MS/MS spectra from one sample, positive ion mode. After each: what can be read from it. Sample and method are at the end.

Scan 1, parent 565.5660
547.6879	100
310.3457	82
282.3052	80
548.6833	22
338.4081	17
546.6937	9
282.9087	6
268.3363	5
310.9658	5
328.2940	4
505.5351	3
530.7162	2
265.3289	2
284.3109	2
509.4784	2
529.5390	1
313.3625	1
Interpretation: The ion is C36H73N2O2+. A better scan would help confirm this. Eluted at 60.0 min.

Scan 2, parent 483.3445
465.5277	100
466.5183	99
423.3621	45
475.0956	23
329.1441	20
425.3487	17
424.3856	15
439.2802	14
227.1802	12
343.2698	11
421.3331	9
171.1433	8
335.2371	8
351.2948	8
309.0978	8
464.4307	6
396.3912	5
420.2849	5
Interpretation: Best ion formula, uncertain: C29H48NaO4+. Another ion of the same compound would help confirm this. Eluted at 85.0 min.

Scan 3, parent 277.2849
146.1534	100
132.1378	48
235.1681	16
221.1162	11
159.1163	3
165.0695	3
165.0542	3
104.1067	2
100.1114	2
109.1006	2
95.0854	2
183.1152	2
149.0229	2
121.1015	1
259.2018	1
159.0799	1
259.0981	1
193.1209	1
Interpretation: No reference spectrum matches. Formula: undetermined. By mass alone: 146.1534 C8H20NO+, 132.1378 C7H18NO+. Eluted at 78.1 min.

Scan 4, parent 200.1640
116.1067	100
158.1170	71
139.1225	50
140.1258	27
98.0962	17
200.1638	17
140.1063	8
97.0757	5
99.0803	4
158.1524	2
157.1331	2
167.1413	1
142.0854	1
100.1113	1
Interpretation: Ion C11H22NO2+, likely [M+H]+ of C11H21NO2; structure open. Eluted at 68.3 min.
Peak assignments: 200.1638 precursor; 158.1170 C8H16NO2+ (loss of C3H6); 140.1063 C8H14NO+ (loss of C3H8O); 116.1067 C6H14NO+ (loss of C5H8O); 99.0803 C6H11O+; 98.0962 C6H12N+

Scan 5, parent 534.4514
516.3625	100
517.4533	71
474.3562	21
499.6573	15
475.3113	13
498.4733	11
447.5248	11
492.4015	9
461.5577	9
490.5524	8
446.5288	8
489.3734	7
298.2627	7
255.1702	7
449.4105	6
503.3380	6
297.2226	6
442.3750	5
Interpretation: Best ion formula, uncertain: C33H60NO4+. Eluted at 78.8 min.

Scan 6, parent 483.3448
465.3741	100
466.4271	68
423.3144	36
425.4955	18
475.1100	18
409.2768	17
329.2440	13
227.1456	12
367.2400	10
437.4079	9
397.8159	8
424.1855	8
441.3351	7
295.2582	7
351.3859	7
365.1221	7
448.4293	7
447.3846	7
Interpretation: Best ion formula, uncertain: C29H48NaO4+. Another ion of the same compound would help confirm this. Eluted at 83.8 min.

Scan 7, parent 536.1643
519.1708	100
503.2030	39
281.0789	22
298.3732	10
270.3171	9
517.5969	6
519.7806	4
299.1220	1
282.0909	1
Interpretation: Reads as siloxane background ion. A better scan would help confirm this. Eluted at 66.7 min.

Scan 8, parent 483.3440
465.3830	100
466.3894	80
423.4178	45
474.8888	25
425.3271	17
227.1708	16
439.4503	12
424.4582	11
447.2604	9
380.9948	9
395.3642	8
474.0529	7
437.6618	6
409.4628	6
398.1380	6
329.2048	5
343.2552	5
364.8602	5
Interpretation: Best ion formula, uncertain: C29H48NaO4+. Another ion of the same compound would help confirm this. Eluted at 89.7 min.

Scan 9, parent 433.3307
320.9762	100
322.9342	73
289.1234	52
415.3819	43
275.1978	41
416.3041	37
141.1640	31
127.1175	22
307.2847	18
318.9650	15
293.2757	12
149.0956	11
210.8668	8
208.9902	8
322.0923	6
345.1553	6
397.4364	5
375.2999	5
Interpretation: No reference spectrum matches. Formula: undetermined. Neutral losses: NH3 to 416.3041. By mass alone: 141.1640 C10H21+. Eluted at 78.2 min.

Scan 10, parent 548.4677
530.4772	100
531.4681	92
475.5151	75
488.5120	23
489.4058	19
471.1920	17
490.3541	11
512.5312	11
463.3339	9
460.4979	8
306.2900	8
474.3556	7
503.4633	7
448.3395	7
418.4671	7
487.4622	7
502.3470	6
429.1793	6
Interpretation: Best ion formula, uncertain: C34H62NO4+. Eluted at 85.9 min.

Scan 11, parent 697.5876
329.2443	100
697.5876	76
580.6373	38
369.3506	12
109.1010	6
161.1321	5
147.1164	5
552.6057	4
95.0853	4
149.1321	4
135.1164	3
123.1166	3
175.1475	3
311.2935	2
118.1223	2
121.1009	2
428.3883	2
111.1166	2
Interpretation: Ion C47H78NaO2+, likely [M+Na]+ of C47H78O2; structure open. Likely class: Steroids and steroid derivatives. Eluted at 72.3 min.
Peak assignments: 697.5876 precursor; 329.2443 C20H34NaO2+; 161.1321 C12H17+; 147.1164 C11H15+; 109.1010 C8H13+

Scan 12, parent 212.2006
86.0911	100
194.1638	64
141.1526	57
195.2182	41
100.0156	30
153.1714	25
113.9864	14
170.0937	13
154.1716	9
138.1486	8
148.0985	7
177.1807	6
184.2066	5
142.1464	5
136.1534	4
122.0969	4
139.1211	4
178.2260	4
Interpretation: Best ion formula, uncertain: C13H26NO+. Much of the strong signal is not assigned to this ion. Eluted at 68.7 min.

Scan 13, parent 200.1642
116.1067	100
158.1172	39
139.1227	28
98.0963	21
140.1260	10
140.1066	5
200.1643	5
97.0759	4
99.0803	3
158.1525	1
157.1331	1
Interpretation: Ion C11H22NO2+, likely [M+H]+ of C11H21NO2; structure open. Eluted at 70.7 min.
Peak assignments: 200.1643 precursor; 158.1172 C8H16NO2+ (loss of C3H6); 140.1066 C8H14NO+ (loss of C3H8O); 116.1067 C6H14NO+ (loss of C5H8O); 98.0963 C6H12N+

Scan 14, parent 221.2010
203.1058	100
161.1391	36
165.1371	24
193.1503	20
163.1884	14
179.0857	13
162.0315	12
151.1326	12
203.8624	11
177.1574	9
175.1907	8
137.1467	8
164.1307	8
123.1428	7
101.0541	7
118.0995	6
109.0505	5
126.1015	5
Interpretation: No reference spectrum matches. Formula: undetermined. Neutral losses: C4H8 to 165.1371. Eluted at 78.4 min.

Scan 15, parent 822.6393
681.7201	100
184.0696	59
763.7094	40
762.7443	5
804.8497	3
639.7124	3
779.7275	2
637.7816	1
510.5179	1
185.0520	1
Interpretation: Best ion formula, uncertain: C48H89NO7P+. Much of the strong signal is not assigned to this ion. Eluted at 59.6 min.

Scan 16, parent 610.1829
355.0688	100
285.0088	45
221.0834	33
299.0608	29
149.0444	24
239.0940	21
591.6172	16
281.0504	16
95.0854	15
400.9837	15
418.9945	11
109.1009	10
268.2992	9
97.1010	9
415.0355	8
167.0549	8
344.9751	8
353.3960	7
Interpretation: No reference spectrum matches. Formula: undetermined. By mass alone: 109.1009 C8H13+, 97.1010 C7H13+, 95.0854 C7H11+. Eluted at 65.2 min.

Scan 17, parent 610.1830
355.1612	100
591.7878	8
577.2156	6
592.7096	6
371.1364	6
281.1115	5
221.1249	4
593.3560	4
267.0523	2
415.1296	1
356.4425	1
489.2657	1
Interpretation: Reads as siloxane background ion. A better scan would help confirm this. Eluted at 66.8 min.

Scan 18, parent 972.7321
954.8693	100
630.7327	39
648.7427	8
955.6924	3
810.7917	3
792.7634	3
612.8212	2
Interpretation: Best ion formula, uncertain: C54H102NO13+. A better scan would help confirm this. Much of the strong signal is not assigned to this ion. Eluted at 59.9 min.

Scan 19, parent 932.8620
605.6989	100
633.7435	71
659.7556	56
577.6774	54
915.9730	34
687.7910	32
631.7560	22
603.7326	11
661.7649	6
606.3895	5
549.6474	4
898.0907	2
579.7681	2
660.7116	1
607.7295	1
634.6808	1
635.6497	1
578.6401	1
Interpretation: Best ion formula, uncertain: C59H114NO6+. Eluted at 72.2 min.

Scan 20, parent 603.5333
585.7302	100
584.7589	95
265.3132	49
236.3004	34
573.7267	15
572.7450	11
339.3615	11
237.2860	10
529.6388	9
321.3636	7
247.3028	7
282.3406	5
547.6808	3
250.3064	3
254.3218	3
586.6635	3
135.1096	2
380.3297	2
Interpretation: Best ion formula, uncertain: C39H71O4+. A better scan would help confirm this. Much of the strong signal is not assigned to this ion. Eluted at 61.6 min.

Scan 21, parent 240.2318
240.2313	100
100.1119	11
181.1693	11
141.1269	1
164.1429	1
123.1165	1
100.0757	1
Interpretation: Best ion formula, uncertain: C15H30NO+. Eluted at 67.3 min.
Peak assignments: 240.2313 precursor; 141.1269 C9H17O+ (loss of C6H13N); 123.1165 C9H15+; 100.1119 C6H14N+; 100.0757 C5H10NO+

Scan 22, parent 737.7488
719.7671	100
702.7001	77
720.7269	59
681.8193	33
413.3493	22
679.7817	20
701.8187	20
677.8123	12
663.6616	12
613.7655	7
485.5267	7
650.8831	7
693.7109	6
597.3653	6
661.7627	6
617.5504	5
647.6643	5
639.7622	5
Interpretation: Best ion formula, uncertain: C47H97N2O3+. Eluted at 65.5 min.

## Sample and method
Organism or sample type: Homo sapiens
MS platform: LTQ Orbitrap Velos
Time: 12 h
Treatment: mock infection (control)
Material: primary lung fibroblasts
Method: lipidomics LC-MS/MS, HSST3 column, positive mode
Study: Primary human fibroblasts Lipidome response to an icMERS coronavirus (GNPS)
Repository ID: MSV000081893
